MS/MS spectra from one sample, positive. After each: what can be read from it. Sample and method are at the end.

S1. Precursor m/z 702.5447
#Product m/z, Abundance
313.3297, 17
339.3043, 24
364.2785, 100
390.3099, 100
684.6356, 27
The ion is C39H77NO7P+. This scan alone may not settle the call. RT = 21.7 min

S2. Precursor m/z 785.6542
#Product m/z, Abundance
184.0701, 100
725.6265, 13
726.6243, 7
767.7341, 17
The ion is C45H90N2O6P+. RT = 21.9 min

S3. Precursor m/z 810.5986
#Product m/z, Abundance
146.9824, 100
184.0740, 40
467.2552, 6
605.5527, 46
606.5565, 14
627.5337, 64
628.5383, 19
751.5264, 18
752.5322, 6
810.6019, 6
The ion is C44H86NNaO8P+. This scan alone may not settle the call. Confidence 0.92. RT = 22.0 min.
Fragment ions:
146.9824 C2H5NaO4P+
467.2552 C23H41NaO6P+
605.5527 C39H73O4+
751.5264 C41H77NaO8P+
810.6019 precursor

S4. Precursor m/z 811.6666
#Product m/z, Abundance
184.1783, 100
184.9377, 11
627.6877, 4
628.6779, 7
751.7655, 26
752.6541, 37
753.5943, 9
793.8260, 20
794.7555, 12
Tentative composition C47H92N2O6P+. This scan alone may not settle the call. Much of the strong signal is not assigned to this ion. RT = 22.1 min

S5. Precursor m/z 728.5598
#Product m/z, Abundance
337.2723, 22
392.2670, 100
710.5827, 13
The ion is C41H79NO7P+. This scan alone may not settle the call. RT = 22.1 min

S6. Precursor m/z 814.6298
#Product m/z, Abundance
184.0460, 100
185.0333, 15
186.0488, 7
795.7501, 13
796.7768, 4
Tentative composition C46H89NO8P+. This scan alone may not settle the call. RT = 22.2 min

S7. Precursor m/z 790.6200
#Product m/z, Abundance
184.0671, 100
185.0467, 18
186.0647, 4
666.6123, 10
Tentative composition C47H84NO8+. This scan alone may not settle the call. Much of the strong signal is not assigned to this ion. RT = 22.2 min

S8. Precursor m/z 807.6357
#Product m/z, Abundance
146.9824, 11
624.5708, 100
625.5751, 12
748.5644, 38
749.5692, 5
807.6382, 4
Tentatively the lipid SM 40:2;O2 (C45H89N2O6P, [M+Na]+). Confidence 0.51. RT = 22.3 min.
Fragment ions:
146.9824 C2H5NaO4P+
748.5644 C42H80NNaO6P+
807.6382 precursor

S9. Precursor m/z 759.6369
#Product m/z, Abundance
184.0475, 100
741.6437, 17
Tentative composition C43H88N2O6P+. RT = 22.3 min

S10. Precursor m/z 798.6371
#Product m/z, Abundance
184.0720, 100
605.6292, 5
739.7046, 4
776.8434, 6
The ion is C46H89NO7P+. RT = 22.3 min

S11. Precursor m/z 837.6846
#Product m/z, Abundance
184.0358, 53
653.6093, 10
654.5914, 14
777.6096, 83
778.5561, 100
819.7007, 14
Tentative composition C49H94N2O6P+. This scan alone may not settle the call. RT = 22.4 min

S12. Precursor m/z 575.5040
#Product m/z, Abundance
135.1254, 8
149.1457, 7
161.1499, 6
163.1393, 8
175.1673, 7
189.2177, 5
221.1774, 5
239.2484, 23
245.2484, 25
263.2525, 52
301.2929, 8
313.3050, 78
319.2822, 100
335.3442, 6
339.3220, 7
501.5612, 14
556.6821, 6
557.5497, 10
The ion is C37H67O4+. This scan alone may not settle the call. RT = 22.4 min

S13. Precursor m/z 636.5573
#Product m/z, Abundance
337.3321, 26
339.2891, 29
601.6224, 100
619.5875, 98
Tentative composition C39H74NO5+. Much of the strong signal is not assigned to this ion. RT = 22.5 min

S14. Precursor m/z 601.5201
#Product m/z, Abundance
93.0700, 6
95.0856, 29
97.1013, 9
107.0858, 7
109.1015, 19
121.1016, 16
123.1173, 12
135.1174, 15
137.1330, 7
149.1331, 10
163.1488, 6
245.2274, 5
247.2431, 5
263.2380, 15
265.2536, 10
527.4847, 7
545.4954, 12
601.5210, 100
Tentative composition C39H69O4+. Confidence 0.85. RT = 22.5 min.
Fragment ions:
93.0700 C7H9+
95.0856 C7H11+
97.1013 C7H13+
107.0858 C8H11+
109.1015 C8H13+
121.1016 C9H13+
123.1173 C9H15+
135.1174 C10H15+
137.1330 C10H17+
149.1331 C11H17+
163.1488 C12H19+
245.2274 C18H29+
247.2431 C18H31+
263.2380 C18H31O+
265.2536 C18H33O+
527.4847 C36H63O2+
545.4954 C36H65O3+
601.5210 precursor

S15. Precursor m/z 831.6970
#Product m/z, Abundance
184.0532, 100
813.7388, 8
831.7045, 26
Likely formula C47H95N2O7P ([M+H]+, ion C47H96N2O7P+). This scan alone may not settle the call. Confidence 0.79. RT = 22.5 min

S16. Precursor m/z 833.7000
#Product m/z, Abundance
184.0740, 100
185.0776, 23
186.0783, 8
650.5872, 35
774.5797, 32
Tentatively the lipid SM 42:1;O3 (C47H95N2O7P, [M+H]+). The selected precursor is its M+2 isotope peak. Confidence 0.51. RT = 22.6 min

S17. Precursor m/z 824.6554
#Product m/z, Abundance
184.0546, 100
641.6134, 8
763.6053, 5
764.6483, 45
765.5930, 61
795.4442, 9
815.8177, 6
Tentative composition C48H91NO7P+. This scan alone may not settle the call. Much of the strong signal is not assigned to this ion. RT = 22.7 min

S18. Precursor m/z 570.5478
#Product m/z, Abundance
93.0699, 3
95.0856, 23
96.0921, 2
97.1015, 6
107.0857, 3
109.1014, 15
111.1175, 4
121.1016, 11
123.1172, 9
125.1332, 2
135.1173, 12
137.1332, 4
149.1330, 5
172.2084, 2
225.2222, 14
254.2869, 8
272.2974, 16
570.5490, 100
Fragments with one fitting formula: 149.1330 C11H17+, 137.1332 C10H17+, 135.1173 C10H15+, 125.1332 C9H17+, 123.1172 C9H15+, 121.1016 C9H13+, 111.1175 C8H15+, 109.1014 C8H13+, 107.0857 C8H11+, 97.1015 C7H13+, 95.0856 C7H11+, 93.0699 C7H9+. RT = 22.7 min

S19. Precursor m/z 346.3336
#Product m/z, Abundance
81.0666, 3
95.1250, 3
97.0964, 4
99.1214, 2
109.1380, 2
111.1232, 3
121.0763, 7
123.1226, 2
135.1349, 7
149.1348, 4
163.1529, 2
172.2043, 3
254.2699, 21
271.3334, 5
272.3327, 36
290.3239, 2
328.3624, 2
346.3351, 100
Mass differences fit C2H2O3 to 272.3327. Fragments with one fitting formula: 121.0763 C7H9N2+. RT = 22.7 min

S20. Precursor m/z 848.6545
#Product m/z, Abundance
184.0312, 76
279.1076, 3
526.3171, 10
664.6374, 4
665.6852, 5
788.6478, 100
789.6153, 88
Tentative composition C50H91NO7P+. This scan alone may not settle the call. Confidence 0.69. RT = 22.7 min.
Fragment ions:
788.6478 C49H89O5P+•
789.6153 C48H86O6P+

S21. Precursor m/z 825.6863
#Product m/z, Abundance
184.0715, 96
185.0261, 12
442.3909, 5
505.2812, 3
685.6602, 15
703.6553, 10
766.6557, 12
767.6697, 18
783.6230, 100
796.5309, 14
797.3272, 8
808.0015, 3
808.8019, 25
The ion is C48H94N2O6P+. This scan alone may not settle the call. RT = 22.8 min

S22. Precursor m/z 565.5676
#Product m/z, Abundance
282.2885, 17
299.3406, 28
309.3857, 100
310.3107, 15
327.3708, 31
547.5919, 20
The ion is C36H73N2O2+. This scan alone may not settle the call. Much of the strong signal is not assigned to this ion. RT = 22.8 min

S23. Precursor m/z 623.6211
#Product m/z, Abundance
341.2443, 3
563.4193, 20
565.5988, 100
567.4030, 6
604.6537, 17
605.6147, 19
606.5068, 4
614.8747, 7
Likely inorganic or metal-containing ion. This scan alone may not settle the call. Confidence 0.78. RT = 22.9 min

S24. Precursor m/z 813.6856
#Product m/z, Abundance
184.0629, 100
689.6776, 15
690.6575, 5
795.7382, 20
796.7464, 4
Tentative composition C47H94N2O6P+. This scan alone may not settle the call. Confidence 0.82. RT = 22.9 min.
Fragment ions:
184.0629 C11H8N2O+•

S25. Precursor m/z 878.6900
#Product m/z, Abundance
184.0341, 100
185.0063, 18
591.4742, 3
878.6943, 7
Tentative composition C52H95NO7P+. The selected precursor is its M+2 isotope peak. RT = 23.0 min

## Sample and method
Sample origin: Homo sapiens
Acquired on: LTQ Velos ETD
Preparation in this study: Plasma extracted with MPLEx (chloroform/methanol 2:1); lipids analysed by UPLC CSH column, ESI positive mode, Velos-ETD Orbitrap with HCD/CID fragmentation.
Material: blood plasma
Method: LC-MS/MS lipidomics, positive mode
Dataset: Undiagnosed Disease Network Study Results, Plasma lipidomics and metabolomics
